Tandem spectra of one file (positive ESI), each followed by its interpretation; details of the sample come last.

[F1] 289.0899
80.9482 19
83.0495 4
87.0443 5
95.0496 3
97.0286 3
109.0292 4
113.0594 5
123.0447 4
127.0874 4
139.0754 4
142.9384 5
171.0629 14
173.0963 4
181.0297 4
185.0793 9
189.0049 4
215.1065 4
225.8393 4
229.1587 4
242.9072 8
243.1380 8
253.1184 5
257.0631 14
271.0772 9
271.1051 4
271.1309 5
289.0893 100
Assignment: Neutral losses: CH4O to 257.0631. By mass alone: 139.0754 C8H11O2+, 113.0594 C6H9O2+, 97.0286 C5H5O2+, 95.0496 C6H7O+, 87.0443 C4H7O2+, 83.0495 C5H7O+. Elutes at 0.7 min.

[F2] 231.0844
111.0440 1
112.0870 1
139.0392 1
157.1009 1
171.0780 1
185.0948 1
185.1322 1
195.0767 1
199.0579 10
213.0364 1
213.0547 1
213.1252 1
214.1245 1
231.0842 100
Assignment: Best ion formula, uncertain: C8H16NaO6+. Elutes at 0.7 min.
Peak formulas, by exact mass: 111.0440 C6H7O2+; 139.0392 C7H7O3+ (loss of CH9NaO3); 199.0579 C7H12NaO5+ (loss of CH4O); 231.0842 C8H16NaO6+ precursor

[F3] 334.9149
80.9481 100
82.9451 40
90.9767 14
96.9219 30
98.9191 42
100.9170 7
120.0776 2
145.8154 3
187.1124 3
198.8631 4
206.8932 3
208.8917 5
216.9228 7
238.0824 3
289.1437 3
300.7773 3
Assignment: Likely inorganic or metal-containing ion. Elutes at 0.6 min.

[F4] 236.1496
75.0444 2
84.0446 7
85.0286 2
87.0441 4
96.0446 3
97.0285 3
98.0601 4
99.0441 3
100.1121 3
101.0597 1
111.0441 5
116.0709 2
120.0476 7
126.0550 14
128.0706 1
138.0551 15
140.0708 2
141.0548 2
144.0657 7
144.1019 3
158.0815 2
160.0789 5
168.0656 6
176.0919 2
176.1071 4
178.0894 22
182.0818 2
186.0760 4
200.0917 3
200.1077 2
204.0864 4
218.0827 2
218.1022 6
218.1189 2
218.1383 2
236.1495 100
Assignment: By mass alone: 144.1019 C7H14NO2+, 116.0709 C5H10NO2+, 101.0597 C5H9O2+, 100.1121 C6H14N+, 87.0441 C4H7O2+, 75.0444 C3H7O2+. Elutes at 0.7 min.

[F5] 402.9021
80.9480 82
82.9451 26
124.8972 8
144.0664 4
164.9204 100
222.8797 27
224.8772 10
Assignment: Likely inorganic or metal-containing ion. Elutes at 0.6 min.

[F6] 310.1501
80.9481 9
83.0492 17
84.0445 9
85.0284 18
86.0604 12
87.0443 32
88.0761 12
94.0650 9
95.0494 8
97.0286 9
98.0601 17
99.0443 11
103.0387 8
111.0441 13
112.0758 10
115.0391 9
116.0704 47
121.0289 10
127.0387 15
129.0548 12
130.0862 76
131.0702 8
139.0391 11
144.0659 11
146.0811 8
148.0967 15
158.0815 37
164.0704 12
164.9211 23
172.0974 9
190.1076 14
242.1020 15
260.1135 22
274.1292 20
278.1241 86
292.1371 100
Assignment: Likely formula C12H23NO8 ([M+H]+, ion C12H24NO8+). Elutes at 0.7 min.
Peak formulas, by exact mass: 83.0492 C5H7O+; 84.0445 C4H6NO+; 85.0284 C4H5O2+; 86.0604 C4H8NO+; 87.0443 C4H7O2+; 88.0761 C4H10NO+; 94.0650 C6H8N+; 95.0494 C6H7O+; 97.0286 C5H5O2+; 98.0601 C5H8NO+; 99.0443 C5H7O2+; 103.0387 C4H7O3+; 111.0441 C6H7O2+; 112.0758 C6H10NO+; 115.0391 C5H7O3+; 116.0704 C5H10NO2+; 121.0289 C7H5O2+; 127.0387 C6H7O3+; 129.0548 C6H9O3+; 130.0862 C6H12NO2+; 131.0702 C6H11O3+; 139.0391 C7H7O3+; 144.0659 C6H10NO3+; 146.0811 C6H12NO3+; 148.0967 C6H14NO3+; 158.0815 C7H12NO3+; 164.0704 C9H10NO2+; 172.0974 C8H14NO3+; 190.1076 C8H16NO4+; 242.1020 C11H16NO5+ (loss of CH8O3); 260.1135 C11H18NO6+ (loss of CH6O2); 274.1292 C12H20NO6+ (loss of 2 H2O); 278.1241 C11H20NO7+ (loss of CH4O)

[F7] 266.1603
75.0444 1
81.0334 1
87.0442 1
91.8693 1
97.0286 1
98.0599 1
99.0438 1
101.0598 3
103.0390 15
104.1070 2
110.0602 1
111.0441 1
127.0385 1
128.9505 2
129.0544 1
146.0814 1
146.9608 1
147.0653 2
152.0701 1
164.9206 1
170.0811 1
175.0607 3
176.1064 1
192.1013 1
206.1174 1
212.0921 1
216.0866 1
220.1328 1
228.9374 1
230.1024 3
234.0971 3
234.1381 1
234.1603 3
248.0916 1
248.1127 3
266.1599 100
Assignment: Tentative formulas, best first: C11H24NO6+ 0.14. Neutral losses: C6H10O5 to 104.1070. By mass alone: 147.0653 C6H11O4+, 146.0814 C6H12NO3+, 104.1070 C5H14NO+, 103.0390 C4H7O3+, 101.0598 C5H9O2+, 87.0442 C4H7O2+, 75.0444 C3H7O2+. Elutes at 0.7 min.

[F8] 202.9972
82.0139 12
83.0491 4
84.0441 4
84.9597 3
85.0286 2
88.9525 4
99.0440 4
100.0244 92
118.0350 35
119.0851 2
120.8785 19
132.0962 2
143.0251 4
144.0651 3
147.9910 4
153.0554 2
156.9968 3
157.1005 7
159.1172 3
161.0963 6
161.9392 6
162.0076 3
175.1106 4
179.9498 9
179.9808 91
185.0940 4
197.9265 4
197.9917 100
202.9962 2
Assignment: Likely magnesium adduct ion: MgC4H7N2O4S+. Elutes at 0.7 min.

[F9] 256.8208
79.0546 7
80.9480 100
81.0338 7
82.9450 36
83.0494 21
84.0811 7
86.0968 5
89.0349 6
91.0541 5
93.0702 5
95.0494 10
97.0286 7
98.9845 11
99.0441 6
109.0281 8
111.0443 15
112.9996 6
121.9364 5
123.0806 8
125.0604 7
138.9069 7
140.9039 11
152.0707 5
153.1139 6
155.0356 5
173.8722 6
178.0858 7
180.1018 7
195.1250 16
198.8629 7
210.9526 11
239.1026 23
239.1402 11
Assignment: Unassigned. Elutes at 0.7 min.

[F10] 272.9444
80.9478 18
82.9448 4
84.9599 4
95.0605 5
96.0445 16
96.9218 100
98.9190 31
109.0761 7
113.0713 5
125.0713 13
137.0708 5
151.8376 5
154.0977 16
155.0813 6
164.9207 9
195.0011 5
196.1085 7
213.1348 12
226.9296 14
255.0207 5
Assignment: Likely inorganic or metal-containing ion. Elutes at 0.6 min.

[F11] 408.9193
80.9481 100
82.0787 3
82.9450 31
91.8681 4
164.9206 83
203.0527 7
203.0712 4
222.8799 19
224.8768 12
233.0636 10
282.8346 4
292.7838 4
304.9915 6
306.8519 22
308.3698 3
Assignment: Likely inorganic or metal-containing ion. Elutes at 0.6 min.

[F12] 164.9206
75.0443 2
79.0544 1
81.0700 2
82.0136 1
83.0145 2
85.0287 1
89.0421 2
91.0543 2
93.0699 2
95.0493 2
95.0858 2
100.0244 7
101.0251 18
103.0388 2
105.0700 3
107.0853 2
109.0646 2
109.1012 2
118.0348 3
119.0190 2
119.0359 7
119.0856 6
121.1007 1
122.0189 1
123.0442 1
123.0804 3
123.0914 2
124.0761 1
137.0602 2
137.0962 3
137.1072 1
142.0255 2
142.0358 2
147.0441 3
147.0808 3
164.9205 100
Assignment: No annotation. Elutes at 0.7 min.

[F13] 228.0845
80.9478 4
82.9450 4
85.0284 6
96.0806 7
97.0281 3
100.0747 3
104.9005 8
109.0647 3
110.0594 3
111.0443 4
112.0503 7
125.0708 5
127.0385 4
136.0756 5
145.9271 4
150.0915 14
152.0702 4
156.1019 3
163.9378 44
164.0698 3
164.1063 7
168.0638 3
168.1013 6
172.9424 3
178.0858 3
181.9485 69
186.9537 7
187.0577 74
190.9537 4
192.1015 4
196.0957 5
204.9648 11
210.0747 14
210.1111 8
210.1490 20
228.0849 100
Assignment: Best ion formula, uncertain: C8H15NNaO5+. A better scan would help confirm this. Elutes at 0.7 min.

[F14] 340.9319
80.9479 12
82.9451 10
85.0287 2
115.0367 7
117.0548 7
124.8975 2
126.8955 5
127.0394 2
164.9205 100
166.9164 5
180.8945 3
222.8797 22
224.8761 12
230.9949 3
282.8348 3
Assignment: Likely inorganic or metal-containing ion. Elutes at 0.6 min.

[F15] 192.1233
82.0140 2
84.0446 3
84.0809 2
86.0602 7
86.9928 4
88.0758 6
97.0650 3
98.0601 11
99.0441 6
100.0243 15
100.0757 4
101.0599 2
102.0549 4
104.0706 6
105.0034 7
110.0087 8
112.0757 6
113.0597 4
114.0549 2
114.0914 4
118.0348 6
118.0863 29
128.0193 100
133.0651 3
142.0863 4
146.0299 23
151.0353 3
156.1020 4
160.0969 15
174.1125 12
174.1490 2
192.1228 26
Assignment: Best ion formula, uncertain: C8H18NO4+. Some main peaks are unassigned, so the spectrum may be mixed. Elutes at 0.7 min.

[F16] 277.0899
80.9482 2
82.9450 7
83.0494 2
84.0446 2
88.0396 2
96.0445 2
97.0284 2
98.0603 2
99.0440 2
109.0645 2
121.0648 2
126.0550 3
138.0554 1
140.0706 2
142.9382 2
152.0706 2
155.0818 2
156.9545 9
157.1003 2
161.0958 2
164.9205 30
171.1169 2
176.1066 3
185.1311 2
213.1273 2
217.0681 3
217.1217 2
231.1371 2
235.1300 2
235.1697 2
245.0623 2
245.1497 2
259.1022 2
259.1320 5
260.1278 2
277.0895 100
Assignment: By mass alone: 171.1169 C13H15+, 161.0958 C11H13O+, 155.0818 C7H11N2O2+, 152.0706 C8H10NO2+, 140.0706 C7H10NO2+, 126.0550 C6H8NO2+, 121.0648 C8H9O+, 109.0645 C7H9O+, 99.0440 C5H7O2+, 98.0603 C5H8NO+, 97.0284 C5H5O2+, 96.0445 C5H6NO+, 88.0396 C3H6NO2+, 84.0446 C4H6NO+, 83.0494 C5H7O+. Elutes at 0.7 min.

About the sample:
Source given for the study: environmental samples
MS platform: Q Exactive
Study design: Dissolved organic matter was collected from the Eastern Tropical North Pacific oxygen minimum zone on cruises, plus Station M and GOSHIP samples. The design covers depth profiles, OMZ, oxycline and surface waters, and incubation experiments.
Run details: extract: solid phase extraction (PPL), methanol; material: dissolved organic matter from seawater (PPL extract); method: C18 reverse phase, Q Exactive, positive ESI
Title: Lab ETNP 2017 and 2018
